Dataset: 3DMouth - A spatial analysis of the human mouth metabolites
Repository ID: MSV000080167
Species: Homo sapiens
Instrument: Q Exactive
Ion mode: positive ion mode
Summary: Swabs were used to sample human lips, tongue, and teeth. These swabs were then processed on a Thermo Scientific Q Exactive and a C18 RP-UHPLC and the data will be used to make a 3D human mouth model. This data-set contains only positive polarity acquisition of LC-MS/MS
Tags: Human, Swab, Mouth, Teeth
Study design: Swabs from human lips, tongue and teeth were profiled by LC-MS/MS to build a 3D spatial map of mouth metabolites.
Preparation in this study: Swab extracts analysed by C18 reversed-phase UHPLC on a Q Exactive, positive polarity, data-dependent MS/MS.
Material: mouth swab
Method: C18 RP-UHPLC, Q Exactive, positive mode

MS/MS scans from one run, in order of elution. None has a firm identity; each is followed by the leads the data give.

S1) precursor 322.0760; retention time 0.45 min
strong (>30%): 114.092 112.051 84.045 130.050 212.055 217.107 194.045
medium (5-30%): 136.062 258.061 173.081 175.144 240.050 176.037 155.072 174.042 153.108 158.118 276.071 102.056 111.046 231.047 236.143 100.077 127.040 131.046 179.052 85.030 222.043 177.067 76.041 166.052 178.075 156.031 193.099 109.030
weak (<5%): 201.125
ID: Best ion formula, uncertain: C11H16NO10+.
Fragment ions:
  84.045 C4H6NO+
  109.030 C6H5O2+
  114.092 C6H12NO+
  130.050 C5H8NO3+ (C6H8O7 lost)
  136.062 C4H10NO4+ (C7H6O6 lost)
  173.081 C8H13O4+ (C3H3NO6 lost)
  194.045 C9H8NO4+ (C2H8O6 lost)
  212.055 C9H10NO5+ (C2H6O5 lost)
  240.050 C10H10NO6+ (CH6O4 lost)
  258.061 C10H12NO7+ (CH2O2 + H2O lost)
  276.071 C10H14NO8+ (CH2O2 lost)
Chance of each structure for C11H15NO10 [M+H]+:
  O=C(O)CCC(NC(=O)C(O)(CC(=O)O)CC(=O)O)C(=O)O: 0.20
  NC(CCC(=O)OC(CC(=O)O)(CC(=O)O)C(=O)O)C(=O)O: 0.10
  NC(CCC(=O)O)C(=O)OC(=O)CC(O)(CC(=O)O)C(=O)O: 0.07
  NC(CCC(=O)OC(=O)CC(O)(CC(=O)O)C(=O)O)C(=O)O: 0.06
  O=C(O)CCC(NC(=O)CC(O)(CC(=O)O)C(=O)O)C(=O)O: 0.06
  something else: 0.51

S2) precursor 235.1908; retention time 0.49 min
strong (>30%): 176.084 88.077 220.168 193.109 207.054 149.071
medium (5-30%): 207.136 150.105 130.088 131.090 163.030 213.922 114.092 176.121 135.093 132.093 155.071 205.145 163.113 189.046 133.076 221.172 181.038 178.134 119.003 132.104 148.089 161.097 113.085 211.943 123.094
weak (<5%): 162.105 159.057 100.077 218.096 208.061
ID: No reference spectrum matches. No formula scored well. Fragments with one fitting formula: 133.076 C8H9N2+.

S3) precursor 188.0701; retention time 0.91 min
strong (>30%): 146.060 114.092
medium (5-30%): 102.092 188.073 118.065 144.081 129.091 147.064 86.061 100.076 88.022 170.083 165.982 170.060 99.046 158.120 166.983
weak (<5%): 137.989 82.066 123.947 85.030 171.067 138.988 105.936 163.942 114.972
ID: Composition C11H10NO2+; not identified further.
